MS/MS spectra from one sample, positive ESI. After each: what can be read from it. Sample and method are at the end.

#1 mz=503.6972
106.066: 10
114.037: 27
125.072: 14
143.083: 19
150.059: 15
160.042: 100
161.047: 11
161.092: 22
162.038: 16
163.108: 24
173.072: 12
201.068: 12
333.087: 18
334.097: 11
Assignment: No annotation. RT = 219 s

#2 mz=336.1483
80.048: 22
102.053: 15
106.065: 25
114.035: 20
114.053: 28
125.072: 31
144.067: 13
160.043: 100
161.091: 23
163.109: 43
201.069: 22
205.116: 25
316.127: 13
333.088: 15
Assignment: Small ions: 161.091 C6H13N2O3+, 102.053 C4H8NO2+. RT = 220 s

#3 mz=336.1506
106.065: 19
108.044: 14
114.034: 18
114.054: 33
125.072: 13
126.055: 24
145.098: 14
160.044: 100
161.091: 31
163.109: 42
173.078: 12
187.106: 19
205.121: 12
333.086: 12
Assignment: Small ions: 161.091 C6H13N2O3+, 125.072 C6H9N2O+, 106.065 C7H8N+. RT = 221 s

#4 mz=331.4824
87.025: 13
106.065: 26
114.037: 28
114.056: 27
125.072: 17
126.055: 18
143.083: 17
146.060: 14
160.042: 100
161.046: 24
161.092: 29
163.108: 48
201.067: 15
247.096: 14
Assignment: Small ions: 125.072 C6H9N2O+, 114.056 C5H8NO2+, 106.065 C7H8N+. RT = 222 s

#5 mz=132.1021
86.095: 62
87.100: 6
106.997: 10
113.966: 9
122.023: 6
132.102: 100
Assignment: Tentatively Leucine, CC(C)CC(N)C(=O)O or a related isomer (C6H13NO2, [M+H]+). Likely class: Carboxylic acids and derivatives. (p = 0.61). RT = 223 s.
Possible structures for C6H13NO2 [M+H]+ (probability): Leucine, CC(C)CC(N)C(=O)O, p=61%; Isoleucine, CCC(C)C(N)C(=O)O, p=7%; other, p=32%
Annotated peaks: 86.095 C5H12N+ (loss of CH2O2); 132.102 C6H14NO2+ (precursor)

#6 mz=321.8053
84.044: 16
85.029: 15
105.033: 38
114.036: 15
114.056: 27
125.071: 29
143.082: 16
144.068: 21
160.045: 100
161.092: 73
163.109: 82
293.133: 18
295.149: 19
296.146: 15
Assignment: Small ions: 114.056 C5H8NO2+, 85.029 C4H5O2+. RT = 226 s

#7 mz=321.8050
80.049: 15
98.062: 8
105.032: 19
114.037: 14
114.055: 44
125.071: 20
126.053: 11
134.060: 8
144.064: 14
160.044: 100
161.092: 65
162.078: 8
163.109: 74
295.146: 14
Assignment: Small ions: 98.062 C5H8NO+. RT = 227 s

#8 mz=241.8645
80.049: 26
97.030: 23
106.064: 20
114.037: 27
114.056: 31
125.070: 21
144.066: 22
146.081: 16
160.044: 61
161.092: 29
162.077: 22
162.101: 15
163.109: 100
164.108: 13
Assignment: Unassigned. RT = 229 s

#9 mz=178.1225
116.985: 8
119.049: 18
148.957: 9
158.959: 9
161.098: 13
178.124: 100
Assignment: The ion is C11H16NO+. RT = 232 s

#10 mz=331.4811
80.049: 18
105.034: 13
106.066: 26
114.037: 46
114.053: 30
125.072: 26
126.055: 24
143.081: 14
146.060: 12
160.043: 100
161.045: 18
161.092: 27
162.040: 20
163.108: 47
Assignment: Small ions: 106.066 C7H8N+. RT = 233 s

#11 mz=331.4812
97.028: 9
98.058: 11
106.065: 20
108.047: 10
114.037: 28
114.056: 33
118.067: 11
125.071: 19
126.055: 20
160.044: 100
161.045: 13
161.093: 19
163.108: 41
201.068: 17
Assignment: Small ions: 114.056 C5H8NO2+. RT = 237 s

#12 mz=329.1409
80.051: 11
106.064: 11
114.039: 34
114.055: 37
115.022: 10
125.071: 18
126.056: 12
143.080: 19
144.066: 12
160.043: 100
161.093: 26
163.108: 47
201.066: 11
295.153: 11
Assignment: Mass differences fit H2S to 295.153. Small ions: 80.051 C5H6N+. RT = 239 s

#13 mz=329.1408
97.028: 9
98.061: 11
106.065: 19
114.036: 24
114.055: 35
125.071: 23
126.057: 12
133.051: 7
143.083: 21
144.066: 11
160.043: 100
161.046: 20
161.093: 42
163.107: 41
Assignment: No annotation. RT = 241 s

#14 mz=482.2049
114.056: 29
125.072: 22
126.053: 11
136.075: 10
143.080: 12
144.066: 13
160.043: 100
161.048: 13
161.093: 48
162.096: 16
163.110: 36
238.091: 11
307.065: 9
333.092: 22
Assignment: Small ions: 125.072 C6H9N2O+, 114.056 C5H8NO2+. RT = 244 s

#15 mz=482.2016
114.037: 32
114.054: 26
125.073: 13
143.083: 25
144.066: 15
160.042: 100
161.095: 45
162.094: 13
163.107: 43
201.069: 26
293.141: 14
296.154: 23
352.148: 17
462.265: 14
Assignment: No confident match or formula. RT = 245 s

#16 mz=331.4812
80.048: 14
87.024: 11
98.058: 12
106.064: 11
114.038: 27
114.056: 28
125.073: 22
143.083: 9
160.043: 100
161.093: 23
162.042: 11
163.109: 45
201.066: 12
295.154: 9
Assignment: Small ions: 114.056 C5H8NO2+. RT = 246 s

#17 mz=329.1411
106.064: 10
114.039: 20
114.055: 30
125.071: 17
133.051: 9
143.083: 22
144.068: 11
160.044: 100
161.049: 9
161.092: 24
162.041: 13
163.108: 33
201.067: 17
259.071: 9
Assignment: Unknown. RT = 247 s

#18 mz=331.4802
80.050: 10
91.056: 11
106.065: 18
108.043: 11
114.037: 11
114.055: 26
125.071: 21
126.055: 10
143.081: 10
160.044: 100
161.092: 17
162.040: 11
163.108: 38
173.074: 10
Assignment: Small ions: 106.065 C7H8N+, 80.050 C5H6N+. RT = 251 s

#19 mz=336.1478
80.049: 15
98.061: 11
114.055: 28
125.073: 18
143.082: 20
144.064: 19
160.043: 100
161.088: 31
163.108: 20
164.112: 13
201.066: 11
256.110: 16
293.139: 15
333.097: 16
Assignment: Small ions: 114.055 C5H8NO2+. RT = 253 s

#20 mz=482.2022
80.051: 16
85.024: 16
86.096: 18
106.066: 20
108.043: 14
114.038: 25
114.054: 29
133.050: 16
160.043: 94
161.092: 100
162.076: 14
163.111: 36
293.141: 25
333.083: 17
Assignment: Small ions: 106.066 C7H8N+, 86.096 C5H12N+, 80.051 C5H6N+. Commonly read as 86.096 (leucine or isoleucine immonium), though other structures fit. RT = 253 s

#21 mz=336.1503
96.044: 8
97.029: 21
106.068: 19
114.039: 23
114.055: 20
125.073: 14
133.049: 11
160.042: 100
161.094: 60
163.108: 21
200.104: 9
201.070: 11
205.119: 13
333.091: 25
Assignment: Not annotated. RT = 255 s

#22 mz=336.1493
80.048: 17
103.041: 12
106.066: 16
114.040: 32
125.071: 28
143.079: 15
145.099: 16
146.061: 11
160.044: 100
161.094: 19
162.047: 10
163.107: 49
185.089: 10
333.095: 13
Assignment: No annotation. RT = 256 s

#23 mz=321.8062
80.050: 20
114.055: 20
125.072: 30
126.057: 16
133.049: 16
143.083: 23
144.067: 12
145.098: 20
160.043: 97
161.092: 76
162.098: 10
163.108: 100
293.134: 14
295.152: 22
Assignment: Small ions: 114.055 C5H8NO2+, 80.050 C5H6N+. RT = 261 s

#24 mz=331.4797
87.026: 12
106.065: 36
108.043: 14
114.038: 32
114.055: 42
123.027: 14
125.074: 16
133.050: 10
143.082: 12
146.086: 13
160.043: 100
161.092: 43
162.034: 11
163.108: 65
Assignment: Small ions: 106.065 C7H8N+. RT = 264 s

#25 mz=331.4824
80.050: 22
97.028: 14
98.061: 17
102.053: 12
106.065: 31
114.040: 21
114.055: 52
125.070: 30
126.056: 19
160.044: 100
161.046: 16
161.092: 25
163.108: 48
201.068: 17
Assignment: Small ions: 102.053 C4H8NO2+, 80.050 C5H6N+. RT = 265 s

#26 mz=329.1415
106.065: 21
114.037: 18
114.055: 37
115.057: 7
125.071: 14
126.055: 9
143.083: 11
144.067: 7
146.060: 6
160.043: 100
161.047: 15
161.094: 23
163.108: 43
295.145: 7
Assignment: Small ions: 114.055 C5H8NO2+. RT = 265 s

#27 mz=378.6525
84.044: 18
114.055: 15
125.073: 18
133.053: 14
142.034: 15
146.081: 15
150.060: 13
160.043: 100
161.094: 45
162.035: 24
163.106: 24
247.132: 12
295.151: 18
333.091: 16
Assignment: Small ions: 163.106 C6H15N2O3+, 146.081 C6H12NO3+, 114.055 C5H8NO2+. RT = 266 s

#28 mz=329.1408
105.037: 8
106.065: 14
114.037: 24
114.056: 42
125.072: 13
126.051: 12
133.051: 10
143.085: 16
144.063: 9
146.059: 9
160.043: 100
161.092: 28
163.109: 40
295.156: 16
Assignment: Small ions: 125.072 C6H9N2O+, 114.056 C5H8NO2+. Formula candidates: C12H21N6O3S+ (score 0.15, explains 92%). RT = 266 s

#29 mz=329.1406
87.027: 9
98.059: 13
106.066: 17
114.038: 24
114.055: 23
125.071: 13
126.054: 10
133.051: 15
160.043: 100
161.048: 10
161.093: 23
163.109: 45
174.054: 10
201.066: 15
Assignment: Not annotated. RT = 267 s

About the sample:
MS platform: maXis
Sample metadata: run type: blank
Title: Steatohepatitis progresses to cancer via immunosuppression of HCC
